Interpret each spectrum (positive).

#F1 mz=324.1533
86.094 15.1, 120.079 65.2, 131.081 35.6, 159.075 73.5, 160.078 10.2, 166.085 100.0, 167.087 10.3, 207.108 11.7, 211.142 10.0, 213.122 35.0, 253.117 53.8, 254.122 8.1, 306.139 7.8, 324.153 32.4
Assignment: Likely Ala-Ser-Phe, CC(N)C(=O)NC(CO)C(=O)NC(Cc1ccccc1)C(=O)O or a close isomer (C15H21N3O5, [M+H]+). Confidence 0.74. It comes off at 2.0 min.
Ranked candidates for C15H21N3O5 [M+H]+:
- 74% Ala-Ser-Phe, CC(N)C(=O)NC(CO)C(=O)NC(Cc1ccccc1)C(=O)O
- 26% other
Peak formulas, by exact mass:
- 86.094 = C5H12N+
- 120.079 = C8H10N+
- 131.081 = C5H11N2O2+ (C10H11NO3 lost)
- 159.075 = C6H11N2O3+ (C9H11NO2 lost)
- 166.085 = C9H12NO2+ (C6H10N2O3 lost)
- 211.142 = C11H19N2O2+ (C4H3NO3 lost)
- 213.122 = C10H17N2O3+ (C5H5NO2 lost)
- 253.117 = C12H17N2O4+ (C3H5NO lost)
- 324.153 = precursor

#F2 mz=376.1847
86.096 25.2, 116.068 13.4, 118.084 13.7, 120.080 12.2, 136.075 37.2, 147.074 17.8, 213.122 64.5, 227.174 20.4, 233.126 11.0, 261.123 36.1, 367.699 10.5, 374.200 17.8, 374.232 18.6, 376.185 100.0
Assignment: Tentative composition C19H26N3O5+. Confidence 0.59. It comes off at 2.0 min.
Ranked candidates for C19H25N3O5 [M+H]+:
- 38% Tyr-Pro-Pro, NC(Cc1ccc(O)cc1)C(=O)N1CCCC1C(=O)N1CCCC1C(=O)O
- 62% other
Peak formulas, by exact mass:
- 86.096 = C5H12N+
- 118.084 = C5H12NO2+
- 120.080 = C8H10N+
- 136.075 = C8H10NO+
- 147.074 = C5H11N2O3+
- 213.122 = C10H17N2O3+ (C9H9NO2 lost)
- 233.126 = C13H17N2O2+ (C6H9NO3 lost)
- 261.123 = C14H17N2O3+ (C5H9NO2 lost)
- 376.185 = precursor

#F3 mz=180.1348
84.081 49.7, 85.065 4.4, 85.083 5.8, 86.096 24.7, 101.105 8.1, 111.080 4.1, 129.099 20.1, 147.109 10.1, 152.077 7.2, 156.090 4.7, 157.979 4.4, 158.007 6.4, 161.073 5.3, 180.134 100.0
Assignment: Small ions: 86.096 C5H12N+, 85.065 C5H9O+, 84.081 C5H10N+. It comes off at 2.0 min.

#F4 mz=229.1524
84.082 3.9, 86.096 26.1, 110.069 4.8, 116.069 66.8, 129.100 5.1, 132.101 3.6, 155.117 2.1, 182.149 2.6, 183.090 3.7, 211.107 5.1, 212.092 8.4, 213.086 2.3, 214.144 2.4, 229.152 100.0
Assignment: Likely formula C11H20N2O3 ([M+H]+, ion C11H21N2O3+). Likely class: Carboxylic acids and derivatives. This scan alone may not settle the call. Confidence 0.88. It comes off at 2.0 min.
Peak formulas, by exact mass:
- 86.096 = C5H12N+ (C6H9NO3 lost)
- 116.069 = C5H10NO2+ (C6H11NO lost)
- 129.100 = C6H13N2O+ (C5H8O2 lost)
- 132.101 = C6H14NO2+ (C5H7NO lost)
- 229.152 = precursor

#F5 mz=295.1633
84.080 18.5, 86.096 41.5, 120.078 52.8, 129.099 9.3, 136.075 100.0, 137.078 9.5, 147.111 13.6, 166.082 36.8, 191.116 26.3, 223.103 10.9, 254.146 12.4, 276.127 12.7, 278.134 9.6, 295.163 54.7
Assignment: [M+H]+ of C15H22N2O4; a weak lead is H-Tyr-Leu-OH, CC(C)CC(NC(=O)C(N)Cc1ccc(O)cc1)C(=O)O or something close to it. Likely class: Carboxylic acids and derivatives. Confidence 0.58. It comes off at 2.0 min.
Peak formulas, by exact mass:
- 84.080 = C5H10N+
- 86.096 = C5H12N+
- 120.078 = C8H10N+ (C7H13NO4 lost)
- 136.075 = C8H10NO+ (C7H13NO3 lost)
- 147.111 = C6H15N2O2+ (C9H8O2 lost)
- 191.116 = C11H15N2O+ (C4H8O3 lost)
- 278.134 = C15H20NO4+ (NH3 lost)
- 295.163 = precursor

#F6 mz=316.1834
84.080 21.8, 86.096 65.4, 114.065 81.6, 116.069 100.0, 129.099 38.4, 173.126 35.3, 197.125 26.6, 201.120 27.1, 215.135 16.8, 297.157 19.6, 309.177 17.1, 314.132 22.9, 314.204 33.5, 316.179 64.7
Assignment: Small ions: 116.069 C5H10NO2+, 86.096 C5H12N+, 84.080 C5H10N+. It comes off at 2.0 min.

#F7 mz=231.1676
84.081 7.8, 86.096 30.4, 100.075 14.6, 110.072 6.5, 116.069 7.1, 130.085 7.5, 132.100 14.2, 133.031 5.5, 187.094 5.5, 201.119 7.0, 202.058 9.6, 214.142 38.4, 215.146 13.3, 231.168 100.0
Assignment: Likely formula C11H22N2O3 ([M+H]+, ion C11H23N2O3+). This scan alone may not settle the call. Confidence 0.89. It comes off at 2.1 min.
Ranked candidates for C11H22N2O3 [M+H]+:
- 16% 2-(5-aminopentanoylamino)-4-methylpentanoic acid, CC(C)CC(NC(=O)CCCCN)C(=O)O
- 84% other
Peak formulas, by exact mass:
- 84.081 = C5H10N+ (C6H13NO3 lost)
- 86.096 = C5H12N+ (C6H11NO3 lost)
- 100.075 = C5H10NO+ (C6H13NO2 lost)
- 116.069 = C5H10NO2+ (C6H13NO lost)
- 130.085 = C6H12NO2+ (C5H11NO lost)
- 132.100 = C6H14NO2+ (C5H9NO lost)
- 214.142 = C11H20NO3+ (NH3 lost)
- 231.168 = precursor

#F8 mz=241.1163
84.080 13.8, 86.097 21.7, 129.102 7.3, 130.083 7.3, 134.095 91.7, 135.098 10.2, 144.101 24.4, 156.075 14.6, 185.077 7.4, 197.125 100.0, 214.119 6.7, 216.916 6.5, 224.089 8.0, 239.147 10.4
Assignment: Tentative composition C11H17N2O4+. This scan alone may not settle the call. Confidence 0.75. It comes off at 2.1 min.
Peak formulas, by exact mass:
- 84.080 = C5H10N+ (C6H7NO4 lost)
- 86.097 = C5H12N+ (C6H5NO4 lost)
- 129.102 = C6H13N2O+ (C5H4O3 lost)
- 134.095 = C9H12N+ (C2H5NO4 lost)
- 144.101 = C7H14NO2+ (C4H3NO2 lost)
- 197.125 = C10H17N2O2+ (CO2 lost)
- 224.089 = C11H14NO4+ (NH3 lost)

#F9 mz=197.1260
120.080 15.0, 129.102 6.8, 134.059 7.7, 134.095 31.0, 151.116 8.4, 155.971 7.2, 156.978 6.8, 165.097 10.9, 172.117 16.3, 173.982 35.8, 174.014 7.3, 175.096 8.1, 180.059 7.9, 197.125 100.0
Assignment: Tentative composition C10H17N2O2+. This scan alone may not settle the call. It comes off at 2.1 min.

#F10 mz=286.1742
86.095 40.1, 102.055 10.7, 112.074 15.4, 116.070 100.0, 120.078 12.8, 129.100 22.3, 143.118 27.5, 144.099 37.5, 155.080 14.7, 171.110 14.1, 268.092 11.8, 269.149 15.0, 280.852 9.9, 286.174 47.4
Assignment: Likely formula C13H23N3O4 ([M+H]+, ion C13H24N3O4+). This scan alone may not settle the call. Confidence 0.90. It comes off at 2.1 min.
Ranked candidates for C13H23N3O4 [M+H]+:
- 6% Gly-Leu-Pro, CC(C)CC(NC(=O)CN)C(=O)N1CCCC1C(=O)O
- 5% Gly-Ile-Pro, CCC(C)C(NC(=O)CN)C(=O)N1CCCC1C(=O)O
- 89% other
Peak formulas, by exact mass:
- 86.095 = C5H12N+
- 102.055 = C4H8NO2+ (C9H16N2O2 lost)
- 112.074 = C6H10NO+ (C7H14N2O3 lost)
- 116.070 = C5H10NO2+ (C8H14N2O2 lost)
- 129.100 = C6H13N2O+ (C7H11NO3 lost)
- 143.118 = C7H15N2O+ (C6H9NO3 lost)
- 144.099 = C7H14NO2+ (C6H10N2O2 lost)
- 155.080 = C7H11N2O2+ (C6H13NO2 lost)
- 171.110 = C8H15N2O2+ (C5H9NO2 lost)
- 269.149 = C13H21N2O4+ (NH3 lost)
- 286.174 = precursor

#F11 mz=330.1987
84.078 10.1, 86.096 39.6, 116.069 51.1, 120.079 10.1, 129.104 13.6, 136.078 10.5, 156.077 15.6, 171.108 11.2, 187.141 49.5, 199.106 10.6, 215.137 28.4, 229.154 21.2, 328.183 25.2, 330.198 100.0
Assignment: Likely formula C15H27N3O5 ([M+H]+, ion C15H28N3O5+). This scan alone may not settle the call. Confidence 0.91. It comes off at 2.1 min.
Ranked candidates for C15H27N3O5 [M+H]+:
- 7% Thr-Leu-Pro, CC(C)CC(NC(=O)C(N)C(C)O)C(=O)N1CCCC1C(=O)O
- 5% Thr-Ile-Pro, CCC(C)C(NC(=O)C(N)C(C)O)C(=O)N1CCCC1C(=O)O
- 88% other
Peak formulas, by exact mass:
- 86.096 = C5H12N+
- 116.069 = C5H10NO2+
- 120.079 = C8H10N+
- 187.141 = C9H19N2O2+ (C6H9NO3 lost)
- 199.106 = C9H15N2O3+ (C6H13NO2 lost)
- 215.137 = C10H19N2O3+ (C5H9NO2 lost)
- 229.154 = C11H21N2O3+ (C4H7NO2 lost)
- 330.198 = precursor

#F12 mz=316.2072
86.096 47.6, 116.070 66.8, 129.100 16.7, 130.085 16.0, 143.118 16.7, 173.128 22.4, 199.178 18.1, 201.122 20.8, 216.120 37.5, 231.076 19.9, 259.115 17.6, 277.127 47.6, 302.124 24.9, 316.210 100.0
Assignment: Tentative composition C16H30NO5+. This scan alone may not settle the call. It comes off at 2.1 min.

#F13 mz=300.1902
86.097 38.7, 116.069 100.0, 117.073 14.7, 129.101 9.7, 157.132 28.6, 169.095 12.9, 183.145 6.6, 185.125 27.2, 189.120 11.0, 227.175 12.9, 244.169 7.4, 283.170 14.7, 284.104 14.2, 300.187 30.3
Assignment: Likely formula C14H25N3O4 ([M+H]+, ion C14H26N3O4+). Confidence 0.80. It comes off at 2.1 min.
Ranked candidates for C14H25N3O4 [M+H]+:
- 15% Leu-Ala-Pro, CC(C)CC(N)C(=O)NC(C)C(=O)N1CCCC1C(=O)O
- 12% Ile-Ala-Pro, CCC(C)C(N)C(=O)NC(C)C(=O)N1CCCC1C(=O)O
- 10% Ala-Leu-Pro, CC(C)CC(NC(=O)C(C)N)C(=O)N1CCCC1C(=O)O
- 10% Ala-Ile-Pro, CCC(C)C(NC(=O)C(C)N)C(=O)N1CCCC1C(=O)O
- 53% other
Peak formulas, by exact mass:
- 86.097 = C5H12N+
- 116.069 = C5H10NO2+ (C9H16N2O2 lost)
- 129.101 = C6H13N2O+ (C8H13NO3 lost)
- 157.132 = C8H17N2O+ (C6H9NO3 lost)
- 169.095 = C8H13N2O2+ (C6H13NO2 lost)
- 185.125 = C9H17N2O2+ (C5H9NO2 lost)
- 227.175 = C12H23N2O2+ (C2H3NO2 lost)
- 300.187 = precursor

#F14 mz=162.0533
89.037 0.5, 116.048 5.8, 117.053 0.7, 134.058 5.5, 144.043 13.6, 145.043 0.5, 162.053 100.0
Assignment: Tentative composition C9H8NO2+. This scan alone may not settle the call. Confidence 0.70. It comes off at 2.1 min.
Peak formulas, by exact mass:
- 89.037 = C7H5+ (C2H3NO2 lost)
- 116.048 = C8H6N+ (CH2O2 lost)
- 134.058 = C8H8NO+ (CO lost)
- 144.043 = C9H6NO+ (H2O lost)
- 162.053 = precursor

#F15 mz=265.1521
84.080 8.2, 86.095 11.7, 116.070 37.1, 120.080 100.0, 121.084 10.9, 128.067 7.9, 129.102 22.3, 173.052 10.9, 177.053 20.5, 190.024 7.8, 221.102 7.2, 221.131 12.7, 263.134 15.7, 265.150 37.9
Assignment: Likely formula C14H20N2O3 ([M+H]+, ion C14H21N2O3+). Likely class: Carboxylic acids and derivatives. Confidence 0.83. It comes off at 2.1 min.
Ranked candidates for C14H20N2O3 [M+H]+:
- 14% Phenylalanylvaline, CC(C)C(NC(=O)C(N)Cc1ccccc1)C(=O)O
- 86% other
Peak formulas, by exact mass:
- 84.080 = C5H10N+ (C9H11NO3 lost)
- 86.095 = C5H12N+ (C9H9NO3 lost)
- 116.070 = C5H10NO2+ (C9H11NO lost)
- 120.080 = C8H10N+ (C6H11NO3 lost)
- 129.102 = C6H13N2O+ (C8H8O2 lost)
- 177.053 = C10H9O3+ (C4H12N2 lost)
- 265.150 = precursor

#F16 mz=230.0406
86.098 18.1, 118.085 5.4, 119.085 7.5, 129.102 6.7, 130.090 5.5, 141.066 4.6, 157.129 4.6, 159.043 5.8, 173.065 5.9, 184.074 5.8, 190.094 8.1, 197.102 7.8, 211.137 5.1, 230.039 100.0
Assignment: Small ions: 118.085 C5H12NO2+. It comes off at 2.1 min.

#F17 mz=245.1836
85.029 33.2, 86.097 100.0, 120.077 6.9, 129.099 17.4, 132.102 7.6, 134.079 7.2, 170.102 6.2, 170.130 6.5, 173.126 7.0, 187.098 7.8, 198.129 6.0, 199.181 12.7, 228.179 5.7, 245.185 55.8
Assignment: Likely formula C12H24N2O3 ([M+H]+, ion C12H25N2O3+). Likely class: Carboxylic acids and derivatives. Confidence 0.89. It comes off at 2.2 min.
Ranked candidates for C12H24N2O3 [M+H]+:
- 22% Leucylleucine, CC(C)CC(N)C(=O)NC(CC(C)C)C(=O)O
- 5% H-Leu-Ile-OH, CCC(C)C(NC(=O)C(N)CC(C)C)C(=O)O
- 73% other
Peak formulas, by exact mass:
- 86.097 = C5H12N+ (C7H13NO3 lost)
- 132.102 = C6H14NO2+ (C6H11NO lost)
- 134.079 = C5H12NO3+ (C7H13N lost)
- 173.126 = C8H17N2O2+ (C4H8O lost)
- 245.185 = precursor

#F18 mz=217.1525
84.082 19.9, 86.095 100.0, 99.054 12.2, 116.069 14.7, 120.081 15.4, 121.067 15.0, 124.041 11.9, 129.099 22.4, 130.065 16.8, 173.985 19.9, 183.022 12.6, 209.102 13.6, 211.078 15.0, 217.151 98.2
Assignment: The ion is C10H21N2O3+. This scan alone may not settle the call. It comes off at 2.2 min.

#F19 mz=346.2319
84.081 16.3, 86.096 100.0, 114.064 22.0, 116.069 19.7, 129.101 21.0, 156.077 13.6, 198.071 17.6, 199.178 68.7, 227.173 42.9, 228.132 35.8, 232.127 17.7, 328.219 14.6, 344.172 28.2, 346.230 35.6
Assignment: Tentative composition C16H32N3O5+. Confidence 0.59. It comes off at 2.2 min.
Ranked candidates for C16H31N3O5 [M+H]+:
- 8% Ile-Ile-Thr, CCC(C)C(N)C(=O)NC(C(=O)NC(C(=O)O)C(C)O)C(C)CC
- 8% CCC(C)C(N)C(=O)NC(C(=O)NC(CCO)C(=O)O)C(C)CC (in silico)
- 84% other
Peak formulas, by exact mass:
- 84.081 = C5H10N+
- 86.096 = C5H12N+
- 114.064 = C4H8N3O+
- 116.069 = C5H10NO2+
- 129.101 = C6H13N2O+
- 199.178 = C11H23N2O+ (C5H9NO4 lost)
- 227.173 = C12H23N2O2+ (C4H9NO3 lost)
- 228.132 = C10H18N3O3+ (C6H14O2 lost)
- 232.127 = C9H18N3O4+ (C7H14O lost)
- 328.219 = C16H30N3O4+ (H2O lost)
- 346.230 = precursor

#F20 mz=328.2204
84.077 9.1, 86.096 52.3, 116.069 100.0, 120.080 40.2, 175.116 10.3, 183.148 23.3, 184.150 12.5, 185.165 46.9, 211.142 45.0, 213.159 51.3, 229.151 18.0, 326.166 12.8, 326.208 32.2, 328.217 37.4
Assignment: [M+H]+ of C16H29N3O4; a weak lead is Ile-Val-Pro, CCC(C)C(N)C(=O)NC(C(=O)N1CCCC1C(=O)O)C(C)C or something close to it. Likely class: Carboxylic acids and derivatives. Confidence 0.52. It comes off at 2.2 min.
Ranked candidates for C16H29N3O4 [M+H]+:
- 29% Val-Leu-Pro, CC(C)CC(NC(=O)C(N)C(C)C)C(=O)N1CCCC1C(=O)O
- 15% Val-Ile-Pro, CCC(C)C(NC(=O)C(N)C(C)C)C(=O)N1CCCC1C(=O)O
- 3% Ile-Val-Pro, CCC(C)C(N)C(=O)NC(C(=O)N1CCCC1C(=O)O)C(C)C
- 3% Leu-Val-Pro, CC(C)CC(N)C(=O)NC(C(=O)N1CCCC1C(=O)O)C(C)C
- 50% other
Peak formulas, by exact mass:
- 86.096 = C5H12N+
- 116.069 = C5H10NO2+
- 120.080 = C8H10N+
- 183.148 = C10H19N2O+ (C6H11NO3 lost)
- 211.142 = C11H19N2O2+ (C5H11NO2 lost)
- 213.159 = C11H21N2O2+ (C5H9NO2 lost)
- 229.151 = C11H21N2O3+ (C5H9NO lost)
- 328.217 = precursor

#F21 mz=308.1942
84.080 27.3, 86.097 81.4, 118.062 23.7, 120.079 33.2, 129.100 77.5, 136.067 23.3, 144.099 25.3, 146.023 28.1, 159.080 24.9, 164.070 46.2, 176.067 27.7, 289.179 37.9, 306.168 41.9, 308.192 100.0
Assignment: Tentative composition C16H26N3O3+. This scan alone may not settle the call. It comes off at 2.2 min.

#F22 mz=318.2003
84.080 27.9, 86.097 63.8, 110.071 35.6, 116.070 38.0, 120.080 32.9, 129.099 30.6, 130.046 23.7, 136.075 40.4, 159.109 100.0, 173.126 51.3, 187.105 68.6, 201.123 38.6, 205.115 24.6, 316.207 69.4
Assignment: Likely formula C14H27N3O5 ([M+H]+, ion C14H28N3O5+). This scan alone may not settle the call. Confidence 0.87. It comes off at 2.3 min.
Peak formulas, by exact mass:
- 84.080 = C5H10N+
- 86.097 = C5H12N+
- 110.071 = C5H8N3+
- 116.070 = C5H10NO2+
- 120.080 = C8H10N+ (C6H18N2O5 lost)
- 136.075 = C8H10NO+ (C6H18N2O4 lost)
- 173.126 = C8H17N2O2+ (C6H11NO3 lost)
- 187.105 = C8H15N2O3+ (C6H13NO2 lost)
- 201.123 = C9H17N2O3+ (C5H11NO2 lost)
- 205.115 = C8H17N2O4+ (C6H11NO lost)

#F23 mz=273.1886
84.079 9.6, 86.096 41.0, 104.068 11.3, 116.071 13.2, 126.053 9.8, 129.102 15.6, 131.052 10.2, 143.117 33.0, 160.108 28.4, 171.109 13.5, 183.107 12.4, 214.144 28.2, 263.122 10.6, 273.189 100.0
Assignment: Likely formula C12H24N4O3 ([M+H]+, ion C12H25N4O3+). This scan alone may not settle the call. Confidence 0.80. It comes off at 2.3 min.
Ranked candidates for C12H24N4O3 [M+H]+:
- 9% CCC(C)C(NC(=O)CCCCNC(=N)N)C(=O)O (in silico)
- 5% CC(C)CC(NC(=O)CCCCNC(=N)N)C(=O)O (in silico)
- 86% other
Peak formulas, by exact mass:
- 84.079 = C5H10N+ (C7H15N3O3 lost)
- 86.096 = C5H12N+ (C7H13N3O3 lost)
- 116.071 = C5H10NO2+ (C7H15N3O lost)
- 126.053 = C6H8NO2+ (C6H17N3O lost)
- 129.102 = C6H13N2O+ (C6H12N2O2 lost)
- 143.117 = C7H15N2O+ (C5H10N2O2 lost)
- 160.108 = C6H14N3O2+ (C6H11NO lost)
- 273.189 = precursor

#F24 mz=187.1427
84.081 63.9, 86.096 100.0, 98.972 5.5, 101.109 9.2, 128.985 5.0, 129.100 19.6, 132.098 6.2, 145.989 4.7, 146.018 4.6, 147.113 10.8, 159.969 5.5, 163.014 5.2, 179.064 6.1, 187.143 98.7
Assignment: Likely formula C9H18N2O2 ([M+H]+, ion C9H19N2O2+). This scan alone may not settle the call. Confidence 0.76. It comes off at 2.3 min.
Peak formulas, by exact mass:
- 84.081 = C5H10N+ (C4H9NO2 lost)
- 86.096 = C5H12N+ (C4H7NO2 lost)
- 129.100 = C6H13N2O+ (C3H6O lost)
- 147.113 = C6H15N2O2+ (C3H4 lost)
- 187.143 = precursor

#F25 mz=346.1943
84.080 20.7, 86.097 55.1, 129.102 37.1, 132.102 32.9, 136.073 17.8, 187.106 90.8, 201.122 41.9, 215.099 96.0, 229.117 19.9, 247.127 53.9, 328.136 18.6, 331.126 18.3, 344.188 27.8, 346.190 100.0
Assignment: Small ions: 129.102 C6H13N2O+, 86.097 C5H12N+, 84.080 C5H10N+. It comes off at 2.3 min.

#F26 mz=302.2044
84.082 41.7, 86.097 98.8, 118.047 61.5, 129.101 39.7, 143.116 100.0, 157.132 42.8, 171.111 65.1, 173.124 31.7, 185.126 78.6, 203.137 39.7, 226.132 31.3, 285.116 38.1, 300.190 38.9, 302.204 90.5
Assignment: Likely formula C14H27N3O4 ([M+H]+, ion C14H28N3O4+). This scan alone may not settle the call. Confidence 0.93. It comes off at 2.3 min.
Ranked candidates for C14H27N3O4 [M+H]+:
- 16% Ala-Leu-Val, CC(C)CC(NC(=O)C(C)N)C(=O)NC(C(=O)O)C(C)C
- 8% Ala-Ile-Val, CCC(C)C(NC(=O)C(C)N)C(=O)NC(C(=O)O)C(C)C
- 3% Ala-Val-Leu, CC(C)CC(NC(=O)C(NC(=O)C(C)N)C(C)C)C(=O)O
- 73% other
Peak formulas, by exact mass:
- 84.082 = C5H10N+
- 86.097 = C5H12N+
- 129.101 = C6H13N2O+ (C8H15NO3 lost)
- 143.116 = C7H15N2O+ (C7H13NO3 lost)
- 157.132 = C8H17N2O+ (C6H11NO3 lost)
- 171.111 = C8H15N2O2+ (C6H13NO2 lost)
- 185.126 = C9H17N2O2+ (C5H11NO2 lost)
- 203.137 = C9H19N2O3+ (C5H9NO lost)
- 302.204 = precursor

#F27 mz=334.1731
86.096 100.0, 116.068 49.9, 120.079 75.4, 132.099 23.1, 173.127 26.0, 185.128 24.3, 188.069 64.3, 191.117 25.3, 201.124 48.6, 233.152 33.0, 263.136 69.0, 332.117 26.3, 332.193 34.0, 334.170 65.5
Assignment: Likely formula C17H23N3O4 ([M+H]+, ion C17H24N3O4+). This scan alone may not settle the call. Confidence 0.71. It comes off at 2.3 min.
Peak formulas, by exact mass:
- 86.096 = C5H12N+
- 120.079 = C8H10N+
- 132.099 = C6H14NO2+
- 173.127 = C8H17N2O2+ (C9H7NO2 lost)
- 185.128 = C9H17N2O2+ (C8H7NO2 lost)
- 188.069 = C11H10NO2+ (C6H14N2O2 lost)
- 191.117 = C11H15N2O+ (C6H9NO3 lost)
- 233.152 = C15H21O2+ (C2H3N3O2 lost)
- 263.136 = C14H19N2O3+ (C3H5NO lost)
- 334.170 = precursor

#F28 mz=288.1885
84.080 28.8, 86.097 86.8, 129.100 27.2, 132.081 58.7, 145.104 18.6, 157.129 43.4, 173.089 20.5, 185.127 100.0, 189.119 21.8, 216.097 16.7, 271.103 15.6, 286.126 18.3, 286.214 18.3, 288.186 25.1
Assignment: The ion is C13H26N3O4+. This scan alone may not settle the call. It comes off at 2.3 min.

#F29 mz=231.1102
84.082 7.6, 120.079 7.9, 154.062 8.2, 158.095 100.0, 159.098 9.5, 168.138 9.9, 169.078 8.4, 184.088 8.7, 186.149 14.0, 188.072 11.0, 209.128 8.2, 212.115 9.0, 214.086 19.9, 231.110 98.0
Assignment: [M+H]+ of C13H14N2O2; a weak lead is Tetrahydroharman-3-carboxylic acid, CC1NC(C(=O)O)Cc2c1[nH]c1ccccc21 or something close to it. Confidence 0.58. It comes off at 2.3 min.
Ranked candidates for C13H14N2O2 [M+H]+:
- 43% Tetrahydroharman-3-carboxylic acid, CC1NC(C(=O)O)Cc2c1[nH]c1ccccc21
- 57% other
Peak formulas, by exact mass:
- 120.079 = C8H10N+ (C5H5NO2 lost)
- 158.095 = C11H12N+ (C2H3NO2 lost)
- 214.086 = C13H12NO2+ (NH3 lost)
- 231.110 = precursor

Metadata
Species: Mus musculus
Instrument: maXis
Preparation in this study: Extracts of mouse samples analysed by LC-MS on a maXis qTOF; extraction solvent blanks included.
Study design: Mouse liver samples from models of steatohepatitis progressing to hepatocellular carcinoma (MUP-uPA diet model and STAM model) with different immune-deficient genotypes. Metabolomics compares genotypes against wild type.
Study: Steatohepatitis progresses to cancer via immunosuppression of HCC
